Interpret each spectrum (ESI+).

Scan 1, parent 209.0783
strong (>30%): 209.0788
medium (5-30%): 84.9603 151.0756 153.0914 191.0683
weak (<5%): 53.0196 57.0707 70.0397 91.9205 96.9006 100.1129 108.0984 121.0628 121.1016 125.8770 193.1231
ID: Ion formula probably C9H14NaO4+. This spectrum alone may not be enough to confirm it. Estimated probability 0.80.
Fragment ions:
- 57.0707 = C4H9+
- 121.0628 = C6H10NaO+ (loss of C3H4O3)
- 151.0756 = C9H11O2+ (loss of H3NaO2)
- 191.0683 = C9H12NaO3+ (loss of H2O)
- 209.0788 = C9H14NaO4+ (precursor)

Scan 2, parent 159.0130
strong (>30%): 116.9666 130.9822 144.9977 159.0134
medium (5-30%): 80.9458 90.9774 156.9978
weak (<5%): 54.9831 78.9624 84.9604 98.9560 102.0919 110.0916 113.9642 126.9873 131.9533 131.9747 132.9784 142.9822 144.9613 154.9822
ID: Reads as inorganic or metal-containing ion. Estimated probability 0.80.

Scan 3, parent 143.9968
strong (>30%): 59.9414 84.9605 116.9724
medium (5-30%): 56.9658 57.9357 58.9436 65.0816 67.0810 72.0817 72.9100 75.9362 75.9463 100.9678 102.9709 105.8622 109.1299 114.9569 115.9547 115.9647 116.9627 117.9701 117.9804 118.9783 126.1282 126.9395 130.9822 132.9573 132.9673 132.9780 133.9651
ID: Reads as inorganic or metal-containing ion. Estimated probability 0.80.

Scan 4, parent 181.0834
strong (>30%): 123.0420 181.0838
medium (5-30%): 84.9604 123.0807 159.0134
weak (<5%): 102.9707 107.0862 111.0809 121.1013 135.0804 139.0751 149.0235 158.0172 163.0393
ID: Ion formula probably C8H14NaO3+. Estimated probability 0.87.
Possible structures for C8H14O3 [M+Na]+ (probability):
- 0.27 1-hydroxypropyl 2-methylbut-2-enoate, CC=C(C)C(=O)OC(O)CC
- 0.09 4-hydroxy-4-methylheptane-2,6-dione, CC(=O)CC(C)(O)CC(C)=O
- 0.07 1-hydroxypropyl 3-methylbut-2-enoate, CCC(O)OC(=O)C=C(C)C
- 0.06 6-hydroxy-6-methylheptane-2,4-dione, CC(=O)CC(=O)CC(C)(C)O
- 0.51 something else
Fragment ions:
- 123.0420 = C5H8NaO2+ (loss of C3H6O)
- 123.0807 = C8H11O+ (loss of H3NaO2)
- 181.0838 = C8H14NaO3+ (precursor)

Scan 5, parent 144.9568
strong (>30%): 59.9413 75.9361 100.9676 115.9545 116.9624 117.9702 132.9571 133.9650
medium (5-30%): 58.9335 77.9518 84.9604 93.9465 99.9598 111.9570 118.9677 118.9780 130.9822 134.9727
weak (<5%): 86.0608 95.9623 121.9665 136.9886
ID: Reads as inorganic or metal-containing ion. Estimated probability 0.80.

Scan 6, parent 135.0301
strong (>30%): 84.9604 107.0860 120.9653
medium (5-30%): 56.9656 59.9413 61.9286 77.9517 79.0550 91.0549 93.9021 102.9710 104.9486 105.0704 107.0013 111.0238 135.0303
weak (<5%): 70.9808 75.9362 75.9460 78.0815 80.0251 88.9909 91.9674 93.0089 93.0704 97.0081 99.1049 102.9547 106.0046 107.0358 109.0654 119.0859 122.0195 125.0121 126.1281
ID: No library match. No confident formula.

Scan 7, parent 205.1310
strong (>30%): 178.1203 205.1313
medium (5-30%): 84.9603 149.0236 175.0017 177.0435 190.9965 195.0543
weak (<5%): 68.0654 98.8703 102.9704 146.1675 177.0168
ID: Ion formula probably C10H18N2NaO+.

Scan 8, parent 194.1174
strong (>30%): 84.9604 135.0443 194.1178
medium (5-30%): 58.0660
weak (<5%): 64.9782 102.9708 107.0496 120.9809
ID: Tentatively (4-carboxyphenyl)methyl-trimethylazanium, C[N+](C)(C)Cc1ccc(C(=O)O)cc1 (C11H16NO2, [M]+). Estimated probability 0.53.
Possible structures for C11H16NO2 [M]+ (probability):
- 0.53 (4-carboxyphenyl)methyl-trimethylazanium, C[N+](C)(C)Cc1ccc(C(=O)O)cc1
- 0.05 (3-carboxyphenyl)methyl-trimethylazanium, C[N+](C)(C)Cc1cccc(C(=O)O)c1
- 0.42 something else
Fragment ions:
- 58.0660 = C3H8N+
- 107.0496 = C7H7O+ (loss of C4H9NO)
- 135.0443 = C8H7O2+ (loss of C3H9N)
- 194.1178 = C11H16NO2+ (precursor)

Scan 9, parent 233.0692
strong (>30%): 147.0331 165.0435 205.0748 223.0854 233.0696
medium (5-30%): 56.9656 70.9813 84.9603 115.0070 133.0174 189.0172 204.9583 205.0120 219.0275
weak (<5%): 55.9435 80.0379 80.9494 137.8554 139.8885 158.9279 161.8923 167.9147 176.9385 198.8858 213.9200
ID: Likely calcium adduct ion: CaC8H17O5+. Estimated probability 0.61.

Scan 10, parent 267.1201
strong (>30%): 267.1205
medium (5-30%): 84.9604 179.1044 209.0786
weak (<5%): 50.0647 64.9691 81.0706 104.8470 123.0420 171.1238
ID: Ion C12H20NaO5+, likely [M+Na]+ of C12H20O5; structure open. Estimated probability 0.70.
Fragment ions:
- 81.0706 = C6H9+
- 123.0420 = C5H8NaO2+
- 179.1044 = C9H16NaO2+ (loss of C3H4O3)
- 209.0786 = C9H14NaO4+ (loss of C3H6O)
- 267.1205 = C12H20NaO5+ (precursor)

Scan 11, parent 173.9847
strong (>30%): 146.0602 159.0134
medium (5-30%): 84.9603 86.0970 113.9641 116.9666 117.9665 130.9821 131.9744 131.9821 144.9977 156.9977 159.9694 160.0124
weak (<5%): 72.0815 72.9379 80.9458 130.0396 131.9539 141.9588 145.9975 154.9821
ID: Reads as inorganic or metal-containing ion. Estimated probability 0.80.

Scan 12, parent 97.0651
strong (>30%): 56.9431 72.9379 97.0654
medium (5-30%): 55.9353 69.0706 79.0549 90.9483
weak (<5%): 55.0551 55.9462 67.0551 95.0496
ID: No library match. No confident formula. Fragments with one fitting formula: 79.0549 C6H7+, 69.0706 C5H9+.

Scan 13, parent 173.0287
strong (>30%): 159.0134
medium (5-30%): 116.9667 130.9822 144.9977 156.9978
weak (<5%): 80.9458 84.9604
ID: Likely magnesium adduct ion: MgC4H6N4ONa+. Estimated probability 0.83.

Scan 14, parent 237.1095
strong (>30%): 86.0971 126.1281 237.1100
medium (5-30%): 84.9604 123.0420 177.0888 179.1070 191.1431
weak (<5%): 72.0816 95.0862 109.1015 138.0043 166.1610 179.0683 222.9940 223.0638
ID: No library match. No confident formula. Neutral losses: C2H4O2 to 177.0888. Fragments with one fitting formula: 109.1015 C8H13+, 95.0862 C7H11+, 72.0816 C4H10N+.

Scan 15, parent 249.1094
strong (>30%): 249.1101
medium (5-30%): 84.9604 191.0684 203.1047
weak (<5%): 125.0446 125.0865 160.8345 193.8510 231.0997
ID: Ion formula probably C12H18NaO4+. This spectrum alone may not be enough to confirm it. Estimated probability 0.69.
Fragment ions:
- 191.0684 = C9H12NaO3+ (loss of C3H6O)
- 203.1047 = C11H16NaO2+ (loss of CH2O2)
- 231.0997 = C12H16NaO3+ (loss of H2O)
- 249.1101 = C12H18NaO4+ (precursor)

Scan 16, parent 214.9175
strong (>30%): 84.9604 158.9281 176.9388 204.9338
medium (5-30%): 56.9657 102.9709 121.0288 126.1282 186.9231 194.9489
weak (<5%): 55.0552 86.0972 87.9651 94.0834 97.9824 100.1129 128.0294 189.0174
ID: Reads as inorganic or metal-containing ion. Estimated probability 0.80.

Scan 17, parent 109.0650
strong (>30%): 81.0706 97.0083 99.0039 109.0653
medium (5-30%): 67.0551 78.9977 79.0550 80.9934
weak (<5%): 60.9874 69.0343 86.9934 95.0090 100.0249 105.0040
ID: The ion is C7H9O+. Some main peaks are unassigned, so the spectrum may be mixed.

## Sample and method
Mass spectrometer: Q Exactive
Study design: Chemical standards were run individually in a 96-well plate to build reference MS/MS spectra for a GNPS library (MSMS-Chooser workflow). Each well holds one commercial compound; there is no biological comparison.
Preparation in this study: Commercial chemical standards in 96-well plate, positive-mode ESI, Q Exactive Orbitrap LC-MS/MS.
Sample metadata: method: positive ESI, Q Exactive Orbitrap; run type: standard; material: TRANS-ACONITATE
Project: MSMS-Chooser - GNPS00005
